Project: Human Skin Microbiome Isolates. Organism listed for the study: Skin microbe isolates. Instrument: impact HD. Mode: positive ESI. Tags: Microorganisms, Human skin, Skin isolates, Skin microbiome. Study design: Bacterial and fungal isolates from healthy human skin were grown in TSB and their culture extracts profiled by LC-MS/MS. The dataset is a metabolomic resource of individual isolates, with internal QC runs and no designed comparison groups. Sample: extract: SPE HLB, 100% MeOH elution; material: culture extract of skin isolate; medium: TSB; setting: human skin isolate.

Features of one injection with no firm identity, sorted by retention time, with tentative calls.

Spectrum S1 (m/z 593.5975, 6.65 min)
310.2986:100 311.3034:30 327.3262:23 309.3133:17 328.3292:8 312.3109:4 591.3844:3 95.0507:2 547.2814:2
Candidate ion formulas, none certain: C38H77N2O2+ (score 0.24, explains 42%). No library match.

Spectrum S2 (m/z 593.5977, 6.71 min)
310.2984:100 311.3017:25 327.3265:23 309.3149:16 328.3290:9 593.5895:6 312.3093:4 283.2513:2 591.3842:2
Candidate ion formulas, none certain: C38H77N2O2+ (score 0.33, explains 57%). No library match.

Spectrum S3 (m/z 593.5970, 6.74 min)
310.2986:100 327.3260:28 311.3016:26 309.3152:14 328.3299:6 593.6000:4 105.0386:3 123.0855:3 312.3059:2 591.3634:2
Candidate ion formulas, none certain: C38H77N2O2+ (score 0.22, explains 53%). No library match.

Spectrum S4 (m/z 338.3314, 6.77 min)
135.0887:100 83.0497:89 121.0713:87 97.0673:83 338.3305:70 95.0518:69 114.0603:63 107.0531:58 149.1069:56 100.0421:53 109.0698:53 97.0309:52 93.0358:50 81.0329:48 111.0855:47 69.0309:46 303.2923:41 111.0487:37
No formula scored well. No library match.

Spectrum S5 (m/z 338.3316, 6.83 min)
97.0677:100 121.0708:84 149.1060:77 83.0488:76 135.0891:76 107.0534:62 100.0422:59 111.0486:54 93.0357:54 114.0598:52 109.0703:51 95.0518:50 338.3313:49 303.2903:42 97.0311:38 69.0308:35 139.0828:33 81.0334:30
Fragments with one fitting formula: 83.0488 C5H7O+, 81.0334 C5H5O+. No formula scored well. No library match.

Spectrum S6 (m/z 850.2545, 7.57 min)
355.0603:100 299.0491:37 359.0201:34 371.0922:31[C23H15O5+] 356.0623:28 284.9960:21[C6H7NO12+•] 223.0450:21[C7H11O8+] 429.0801:16 357.0589:15 300.0478:11[C12H12O9+•] 225.0248:11[C6H9O9+] 372.0923:11[C15H18NO10+] 360.0189:10[C12H10NO12+] 297.0693:9 445.1122:8[C22H21O10+] 361.0161:8 430.0856:8 281.0366:7
Ion formula probably C42H44NO18+. Another ion of the same compound would help confirm this.

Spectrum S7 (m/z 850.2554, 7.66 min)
355.0602:100 359.0187:36 356.0607:35 299.0489:32 371.0920:31[C23H15O5+] 429.0829:23[C21H17O10+] 223.0453:19[C7H11O8+] 357.0577:18 284.9968:16[C6H7NO12+•] 360.0208:14 430.0842:11 372.0940:10 225.0243:10[C6H9O9+] 281.0361:9 341.0081:9 445.1102:9 300.0488:9 361.0160:9
Ion formula probably C42H44NO18+. Another ion of the same compound would help confirm this.

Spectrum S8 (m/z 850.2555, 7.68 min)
355.0602:100 299.0492:46 356.0609:38 359.0196:37 371.0919:31[C23H15O5+] 284.9957:29[C6H7NO12+•] 357.0587:25 223.0460:24 429.0832:24[C24H15NO7+•] 360.0198:15[C12H10NO12+] 430.0849:15 372.0947:14 281.0378:13 167.0332:11[C8H7O4+] 225.0245:11[C6H9O9+] 300.0485:10[C12H12O9+•] 373.0822:8 297.0681:8
Ion formula probably C42H44NO18+. Another ion of the same compound would help confirm this.

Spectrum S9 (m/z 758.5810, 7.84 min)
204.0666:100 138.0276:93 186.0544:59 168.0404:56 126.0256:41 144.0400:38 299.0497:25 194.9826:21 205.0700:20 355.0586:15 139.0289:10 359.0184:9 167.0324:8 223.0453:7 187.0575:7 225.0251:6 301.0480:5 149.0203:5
Fragments with one fitting formula: 168.0404 C6H6N3O3+. No formula scored well. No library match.

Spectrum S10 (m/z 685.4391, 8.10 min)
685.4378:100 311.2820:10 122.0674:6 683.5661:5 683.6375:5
Ion formula probably C42H63NaO4P+. Another ion of the same compound would help confirm this.

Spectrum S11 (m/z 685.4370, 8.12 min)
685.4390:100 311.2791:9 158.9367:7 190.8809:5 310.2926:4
The ion is C42H63NaO4P+. Another ion of the same compound would help confirm this.

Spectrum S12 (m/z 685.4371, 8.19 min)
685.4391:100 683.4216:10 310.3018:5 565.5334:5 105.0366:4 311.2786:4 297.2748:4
The ion is C42H63NaO4P+. Another ion of the same compound would help confirm this.

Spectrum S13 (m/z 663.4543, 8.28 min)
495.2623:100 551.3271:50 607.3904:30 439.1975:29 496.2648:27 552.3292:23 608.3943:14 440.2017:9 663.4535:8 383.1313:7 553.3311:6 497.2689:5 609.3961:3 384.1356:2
The ion is C42H64O4P+. This scan alone may not settle the call.

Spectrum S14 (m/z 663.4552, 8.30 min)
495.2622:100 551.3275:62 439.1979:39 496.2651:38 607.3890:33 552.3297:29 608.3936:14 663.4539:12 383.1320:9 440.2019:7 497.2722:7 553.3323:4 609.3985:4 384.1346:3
The ion is C42H64O4P+. This scan alone may not settle the call.

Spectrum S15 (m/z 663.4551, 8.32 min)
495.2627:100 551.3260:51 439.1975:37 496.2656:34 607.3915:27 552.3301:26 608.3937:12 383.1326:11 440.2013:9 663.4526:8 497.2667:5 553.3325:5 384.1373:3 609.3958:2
The ion is C42H64O4P+. This scan alone may not settle the call.

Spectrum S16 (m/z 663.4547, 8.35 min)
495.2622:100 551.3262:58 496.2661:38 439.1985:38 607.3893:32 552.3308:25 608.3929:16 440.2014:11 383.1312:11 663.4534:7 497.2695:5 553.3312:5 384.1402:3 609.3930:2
The ion is C42H64O4P+. This scan alone may not settle the call.

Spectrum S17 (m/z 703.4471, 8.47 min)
495.2640:100[C28H41NaO4P+] 551.3257:95[C32H49NaO4P+] 607.3898:89 663.4553:53[C42H64O4P+ (loss of HNaO)] 701.4059:18 439.1984:16 496.2612:8 355.0584:5 552.3257:5
Ion formula probably C42H65NaO5P+.

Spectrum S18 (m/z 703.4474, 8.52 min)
551.3276:100 607.3912:92[C38H56O4P+ (loss of C4H9NaO)] 495.2608:91 663.4526:44 439.1972:20 701.4133:16 552.3276:6 664.4590:6 496.2763:5
Ion formula probably C42H65NaO5P+.

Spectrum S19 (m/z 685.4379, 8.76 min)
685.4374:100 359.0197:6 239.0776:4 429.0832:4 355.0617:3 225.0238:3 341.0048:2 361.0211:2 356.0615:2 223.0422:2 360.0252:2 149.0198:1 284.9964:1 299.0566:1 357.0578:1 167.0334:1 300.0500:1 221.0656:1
Ion formula probably C42H63NaO4P+. Another ion of the same compound would help confirm this.

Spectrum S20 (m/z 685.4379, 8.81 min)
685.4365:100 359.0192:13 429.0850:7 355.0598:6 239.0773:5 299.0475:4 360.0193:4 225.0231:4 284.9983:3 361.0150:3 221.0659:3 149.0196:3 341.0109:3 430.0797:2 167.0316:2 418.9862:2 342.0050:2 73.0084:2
Ion formula probably C42H63NaO4P+. Another ion of the same compound would help confirm this.

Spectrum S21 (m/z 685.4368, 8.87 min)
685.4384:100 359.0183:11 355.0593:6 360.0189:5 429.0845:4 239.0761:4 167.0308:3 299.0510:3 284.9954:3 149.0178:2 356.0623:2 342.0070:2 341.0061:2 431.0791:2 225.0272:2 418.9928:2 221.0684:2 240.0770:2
The ion is C42H63NaO4P+. Another ion of the same compound would help confirm this.

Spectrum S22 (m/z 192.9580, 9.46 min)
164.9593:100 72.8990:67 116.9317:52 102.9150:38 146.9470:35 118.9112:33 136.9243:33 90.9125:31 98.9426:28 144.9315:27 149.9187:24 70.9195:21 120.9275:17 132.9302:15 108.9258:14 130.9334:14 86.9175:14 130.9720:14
Likely inorganic or metal-containing ion.

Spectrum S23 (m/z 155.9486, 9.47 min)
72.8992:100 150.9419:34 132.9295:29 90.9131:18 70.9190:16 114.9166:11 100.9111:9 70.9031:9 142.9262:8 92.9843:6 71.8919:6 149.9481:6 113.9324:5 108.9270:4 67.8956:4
Likely inorganic or metal-containing ion.

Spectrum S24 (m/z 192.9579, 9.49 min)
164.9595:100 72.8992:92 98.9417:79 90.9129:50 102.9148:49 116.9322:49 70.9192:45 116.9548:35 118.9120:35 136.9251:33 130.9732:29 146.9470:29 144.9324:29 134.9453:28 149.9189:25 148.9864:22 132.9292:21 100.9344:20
Likely inorganic or metal-containing ion.

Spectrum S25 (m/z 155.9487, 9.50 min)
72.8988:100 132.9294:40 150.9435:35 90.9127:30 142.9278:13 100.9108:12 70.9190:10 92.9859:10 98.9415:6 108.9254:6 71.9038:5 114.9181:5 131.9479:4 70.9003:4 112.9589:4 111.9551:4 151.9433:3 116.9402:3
Likely inorganic or metal-containing ion.
